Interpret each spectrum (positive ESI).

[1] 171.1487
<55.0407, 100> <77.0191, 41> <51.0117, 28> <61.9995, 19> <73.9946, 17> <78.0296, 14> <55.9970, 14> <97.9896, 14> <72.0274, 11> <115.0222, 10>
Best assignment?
The ion is C9H19N2O+. A better scan would help confirm this. Much of the strong signal is not assigned to this ion. RT 1.6 min.

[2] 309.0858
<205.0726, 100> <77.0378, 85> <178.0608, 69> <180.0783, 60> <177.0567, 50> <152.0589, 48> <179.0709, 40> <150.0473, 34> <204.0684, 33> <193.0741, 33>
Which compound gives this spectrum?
The ion is C17H13N2O4+. A better scan would help confirm this. RT 1.6 min.

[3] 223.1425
<77.0365, 100> <53.0377, 88>[C4H5+] <51.0218, 75>[C4H3+] <80.0478, 64>[C5H6N+] <121.0752, 49>[C7H9N2+] <91.0547, 44>[C7H7+] <101.0379, 40>[C8H5+] <65.0389, 33>[C5H5+] <133.0747, 31>[C8H9N2+ (loss of C4H10O2)] <94.0617, 28>
What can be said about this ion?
Ion formula probably C12H19N2O2+. A better scan would help confirm this. (p = 0.79). RT 1.7 min.

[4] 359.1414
<71.0597, 100>[C3H7N2+] <55.0541, 25>[C4H7+] <56.0362, 17> <77.0377, 11>[C6H5+] <91.0529, 9>[C7H7+] <55.0275, 8>[C2H3N2+] <57.0299, 7> <93.0311, 7> <121.0090, 6>[C7H5S+] <140.0472, 6>
What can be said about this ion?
Ion formula probably C19H23N2O3S+. (p = 0.51). RT 1.7 min.

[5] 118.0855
<51.0226, 100>[C4H3+ (loss of CH9NO2)] <50.0142, 45> <58.0636, 22>[C3H8N+ (loss of C2H4O2)] <62.0125, 17> <74.0115, 12> <75.0155, 7> <65.0403, 7> <53.0371, 7>[C4H5+ (loss of CH7NO2)] <63.0184, 5> <61.0078, 5>
Which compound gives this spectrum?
Ion formula probably C5H12NO2+. Likely class: Carboxylic acids and derivatives. (p = 0.67). RT 1.7 min.

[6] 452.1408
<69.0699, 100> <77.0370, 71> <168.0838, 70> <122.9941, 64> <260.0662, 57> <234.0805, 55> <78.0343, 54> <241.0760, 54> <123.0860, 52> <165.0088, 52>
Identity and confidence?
Small ions: 78.0343 C5H4N+, 69.0699 C5H9+. Formula: undetermined. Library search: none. RT 1.7 min.

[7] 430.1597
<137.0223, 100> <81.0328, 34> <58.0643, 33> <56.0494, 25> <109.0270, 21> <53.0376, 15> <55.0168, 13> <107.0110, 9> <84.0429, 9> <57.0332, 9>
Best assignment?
Small ions: 58.0643 C3H8N+, 57.0332 C3H5O+, 56.0494 C3H6N+, 55.0168 C3H3O+. Formula: undetermined. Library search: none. RT 1.8 min.

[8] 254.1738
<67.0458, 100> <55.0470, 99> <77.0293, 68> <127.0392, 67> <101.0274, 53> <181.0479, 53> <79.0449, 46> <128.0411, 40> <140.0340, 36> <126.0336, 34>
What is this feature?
Ion formula probably C14H24NO3+. A better scan would help confirm this. Much of the strong signal is not assigned to this ion. RT 1.8 min.

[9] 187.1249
<72.9969, 100> <51.0221, 77>[C4H3+] <77.0363, 55> <55.0524, 53> <78.0448, 36> <71.9885, 36>[C2H2NS+] <63.0209, 29> <56.0486, 27>[C3H6N+] <79.0500, 26> <50.0189, 23>
What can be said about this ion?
Ion C9H19N2S+, likely [M+H]+ of C9H18N2S; structure open. A better scan would help confirm this. (p = 0.85). RT 1.8 min.

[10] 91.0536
<62.0133, 100> <61.0054, 52> <51.0221, 50>[C4H3+ (loss of C3H4)] <50.0117, 32> <75.0079, 27> <59.9985, 21> <74.1061, 7> <76.1018, 5> <61.0680, 4>
What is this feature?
Ion formula probably C7H7+. A better scan would help confirm this. (p = 0.81). RT 1.8 min.

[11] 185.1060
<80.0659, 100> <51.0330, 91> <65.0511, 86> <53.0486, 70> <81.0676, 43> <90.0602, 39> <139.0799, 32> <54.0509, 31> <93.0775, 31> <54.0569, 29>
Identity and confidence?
The ion is C12H13N2+. A better scan would help confirm this. Much of the strong signal is not assigned to this ion. RT 1.9 min.

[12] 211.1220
<51.0223, 100>[C4H3+] <115.0527, 100>[C9H7+ (loss of C5H8N2)] <77.0382, 86>[C6H5+] <91.0524, 79>[C7H7+] <140.0459, 63> <139.0533, 61>[C11H7+ (loss of C3H8N2)] <65.0392, 48>[C5H5+] <117.0563, 41> <128.0615, 40> <75.0236, 39>
What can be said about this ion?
Ion C14H15N2+, likely [M+H]+ of C14H14N2; structure open. A better scan would help confirm this. (p = 0.83). RT 1.9 min.
Chance of each structure for C14H14N2 [M+H]+: N,N-diphenylaziridin-1-amine, c1ccc(N(c2ccccc2)N2CC2)cc1: 6%; 2-ethenyl-1,1-diphenylhydrazine, C=CNN(c1ccccc1)c1ccccc1: 4%; other: 90%

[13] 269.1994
<107.0608, 100>[C6H7N2+] <80.0501, 66>[C5H6N+] <77.0375, 52>[C6H5+] <53.0375, 45>[C4H5+] <78.0381, 36> <93.0568, 35> <168.0773, 35> <169.0781, 35> <119.0653, 33> <55.0526, 29>[C4H7+]
Annotation?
Ion C18H25N2+, likely [M+H]+ of C18H24N2; structure open. (p = 0.81). RT 1.9 min.
Chance of each structure for C18H24N2 [M+H]+: 4-N-hexan-2-yl-1-N-phenylbenzene-1,4-diamine, CCCCC(C)Nc1ccc(Nc2ccccc2)cc1: 19%; 6PPD, CC(C)CC(C)Nc1ccc(Nc2ccccc2)cc1: 18%; other: 63%

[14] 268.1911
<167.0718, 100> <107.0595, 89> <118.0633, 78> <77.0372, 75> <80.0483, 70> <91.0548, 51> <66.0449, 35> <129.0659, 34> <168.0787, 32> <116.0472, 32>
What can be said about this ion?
Small ions: 91.0548 C7H7+. Often a marker: 91.0548 (benzyl or tropylium); isomers are possible. Formula: undetermined. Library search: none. RT 1.9 min.

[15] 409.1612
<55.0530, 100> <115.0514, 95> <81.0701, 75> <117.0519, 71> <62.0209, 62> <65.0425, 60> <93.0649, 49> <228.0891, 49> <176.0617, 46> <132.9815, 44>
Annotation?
Small ions: 81.0701 C6H9+, 55.0530 C4H7+. Formula: undetermined. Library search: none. RT 1.9 min.

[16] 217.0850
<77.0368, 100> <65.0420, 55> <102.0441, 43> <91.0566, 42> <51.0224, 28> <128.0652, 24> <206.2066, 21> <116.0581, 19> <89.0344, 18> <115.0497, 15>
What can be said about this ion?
Ion formula probably C13H13O3+. Much of the strong signal is not assigned to this ion. RT 1.9 min.

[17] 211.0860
<115.0531, 100>[C9H7+ (loss of C4H4N2O)] <140.0478, 56>[C10H6N+ (loss of C3H5NO)] <89.0383, 47>[C7H5+] <113.0364, 40> <65.0389, 18>[C5H5+] <114.0388, 14> <90.0432, 14> <75.0226, 13> <116.0563, 11> <141.0569, 9>
Best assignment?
Ion C13H11N2O+, likely [M+H]+ of C13H10N2O; structure open. (p = 0.86). RT 2.0 min.

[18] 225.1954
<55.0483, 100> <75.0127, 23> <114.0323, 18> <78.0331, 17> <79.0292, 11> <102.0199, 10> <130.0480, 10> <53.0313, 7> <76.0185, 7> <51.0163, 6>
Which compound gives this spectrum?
Ion formula probably C13H25N2O+. A better scan would help confirm this. Much of the strong signal is not assigned to this ion. RT 2.0 min.

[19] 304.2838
<56.0494, 100>[C3H6N+] <57.0683, 53>[C4H9+] <88.0731, 45> <55.0553, 22>[C4H7+] <72.0786, 18> <130.0613, 17> <207.1061, 15> <153.8472, 14> <90.0544, 13>[C3H8NO2+] <72.0414, 13>
Best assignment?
Ion formula probably C17H38NO3+. A better scan would help confirm this. (p = 0.78). RT 2.1 min.

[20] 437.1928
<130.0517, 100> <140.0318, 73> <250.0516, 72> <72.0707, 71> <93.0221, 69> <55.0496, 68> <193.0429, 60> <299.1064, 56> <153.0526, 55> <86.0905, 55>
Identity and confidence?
Ion formula probably C24H30NaO6+. A better scan would help confirm this. Much of the strong signal is not assigned to this ion. RT 2.2 min.

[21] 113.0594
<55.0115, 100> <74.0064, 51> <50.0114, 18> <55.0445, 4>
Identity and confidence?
Ion formula probably C6H9O2+. A better scan would help confirm this. Much of the strong signal is not assigned to this ion. RT 2.2 min.

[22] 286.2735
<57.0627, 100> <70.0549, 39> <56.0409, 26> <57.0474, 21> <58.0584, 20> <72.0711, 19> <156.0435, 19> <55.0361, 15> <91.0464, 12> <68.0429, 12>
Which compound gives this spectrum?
Ion formula probably C17H36NO2+. Much of the strong signal is not assigned to this ion. RT 2.2 min.

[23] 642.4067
<72.0802, 100>[C4H10N+] <60.0448, 53>[C2H6NO+] <74.0593, 47>[C3H8NO+] <86.0958, 44>[C5H12N+] <210.1814, 39> <56.0496, 30>[C3H6N+] <71.0851, 20>[C5H11+] <238.1788, 17>[C14H24NO2+] <155.1404, 14> <81.0698, 13>[C6H9+]
What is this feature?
Ion formula probably C31H56N5O9+. (p = 0.82). RT 2.2 min.

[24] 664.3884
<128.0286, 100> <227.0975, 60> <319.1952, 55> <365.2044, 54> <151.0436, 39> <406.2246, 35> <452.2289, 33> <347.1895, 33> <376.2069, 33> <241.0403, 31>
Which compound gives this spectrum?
Ion formula probably C31H55N5NaO9+. This ion alone may not settle the call. (p = 0.81). RT 2.2 min.

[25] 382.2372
<144.0788, 100>[C10H10N+] <143.0711, 48>[C7H11O3+] <91.0526, 41>[C7H7+] <79.0529, 39>[C6H7+] <130.0641, 39>[C9H8N+] <150.0558, 36>[C8H8NO2+] <104.0493, 33>[C7H6N+] <106.0644, 29>[C7H8N+] <127.0535, 25>[C10H7+] <77.0404, 24>
Best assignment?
Ion formula probably C24H32NO3+. (p = 0.65). RT 2.3 min.

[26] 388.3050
<70.0646, 100>[C4H8N+] <71.0484, 62>[C4H7O+] <55.0531, 34>[C4H7+] <69.0683, 12>[C5H9+] <57.0680, 10> <67.0531, 7>[C5H7+] <145.0695, 7> <83.0842, 6>[C6H11+] <158.0897, 6> <56.0512, 6>
Best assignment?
Ion C21H42NO5+, likely [M+H]+ of C21H41NO5; structure open. (p = 0.84). RT 2.3 min.

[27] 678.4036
<452.2387, 100> <128.0312, 86>[C3H7NNaO3+] <241.1127, 64> <365.1985, 59> <319.1961, 45> <347.1925, 42> <422.2167, 39> <366.2083, 35> <434.2224, 30> <241.0757, 29>
Best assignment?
Ion C32H57N5NaO9+, likely [M+Na]+ of C32H57N5O9; structure open. This ion alone may not settle the call. (p = 0.87). RT 2.3 min.

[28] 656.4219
<86.0612, 100>[C4H8NO+] <60.0196, 35> <210.0990, 26>[C8H12N5O2+] <72.0512, 21> <74.0297, 20> <71.0560, 19> <81.0369, 16> <155.0798, 14> <153.0037, 13> <111.0103, 12>
Identity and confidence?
Ion C32H58N5O9+, likely [M+H]+ of C32H57N5O9; structure open. A better scan would help confirm this. (p = 0.87). RT 2.3 min.

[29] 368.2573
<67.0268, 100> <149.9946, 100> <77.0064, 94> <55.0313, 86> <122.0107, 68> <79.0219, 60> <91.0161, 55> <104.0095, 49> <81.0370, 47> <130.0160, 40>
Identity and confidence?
Formula: undetermined. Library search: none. RT 2.3 min.

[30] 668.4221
<72.0808, 100>[C4H10N+] <74.0594, 61>[C3H8NO+] <60.0447, 54>[C2H6NO+] <86.0962, 42>[C5H12N+] <55.0539, 39>[C4H7+] <236.2007, 33>[C15H26NO+] <56.0487, 32>[C3H6N+] <125.0704, 24>[C6H9N2O+] <95.0830, 17> <159.1093, 17>
What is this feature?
Ion formula probably C33H58N5O9+. (p = 0.68). RT 2.4 min.
Chance of each structure for C33H57N5O9 [M+H]+: Stephensiolide F, CCCCCCC=CCCCC(=O)NC1C(=O)NC(CO)C(=O)NC(CO)C(=O)NC(C(C)C)C(=O)NC(C(C)CC)C(=O)OC1C: 30%; other: 70%

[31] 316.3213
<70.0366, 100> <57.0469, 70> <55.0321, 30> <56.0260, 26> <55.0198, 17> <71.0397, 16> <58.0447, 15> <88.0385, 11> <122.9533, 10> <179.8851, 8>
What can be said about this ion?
Ion formula probably C19H42NO2+. A better scan would help confirm this. Much of the strong signal is not assigned to this ion. RT 2.4 min.

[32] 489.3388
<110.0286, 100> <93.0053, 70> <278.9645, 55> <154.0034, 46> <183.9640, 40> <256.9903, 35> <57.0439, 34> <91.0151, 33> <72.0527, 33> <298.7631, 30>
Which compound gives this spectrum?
Ion formula probably C24H50NaO8+. This ion alone may not settle the call. Much of the strong signal is not assigned to this ion. RT 2.4 min.

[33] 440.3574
<57.0699, 100>[C4H9+] <89.0612, 17> <71.0856, 16>[C5H11+] <58.0715, 8> <144.0857, 7> <117.0696, 7>[C9H9+] <73.0635, 6>[C4H9O+] <118.0719, 6> <167.0671, 5> <90.0611, 4>
What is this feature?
Ion C22H50NO7+, likely [M+NH4]+ of C22H46O7; structure open. Likely class: Organooxygen compounds. (p = 0.81). RT 2.4 min.
Chance of each structure for C22H46O7 [M+NH4]+: CCCCCCCCCCOCCOCCOCCOCCOCCOCCO: 50%; other: 50%

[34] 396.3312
<57.0699, 100>[C4H9+] <55.0541, 15>[C4H7+] <77.0368, 12>[C6H5+] <85.0268, 10>[C4H5O2+] <58.0739, 10> <73.0629, 10> <85.0979, 9> <93.0718, 8> <106.0618, 7> <59.0774, 6>
Which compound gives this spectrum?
Ion C20H46NO6+, likely [M+NH4]+ of C20H42O6; structure open. Likely class: Organooxygen compounds. A better scan would help confirm this. (p = 0.71). RT 2.4 min.

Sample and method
Sample origin: Antarctic bacteria
Acquired on: Agilent QTOF
Run details: medium: YES; treatment: lipopolysaccharide (LPS)
Study: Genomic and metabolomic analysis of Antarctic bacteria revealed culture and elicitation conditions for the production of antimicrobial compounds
